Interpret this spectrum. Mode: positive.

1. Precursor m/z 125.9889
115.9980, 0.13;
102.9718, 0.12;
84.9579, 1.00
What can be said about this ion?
Likely inorganic or metal-containing ion. This scan alone may not settle the call. Elutes at 1.1 min.

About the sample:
Sample origin: Rosmarinus officinalis
MS platform: Maxis II qTOF
Setting: plant zone 1
Material: stem
Method: Maxis II qTOF
Data set: Rosmarinus officinalis - Rosemary plant - 3D molecular cartography
Tags: Rosmary, 3d molecular cartography
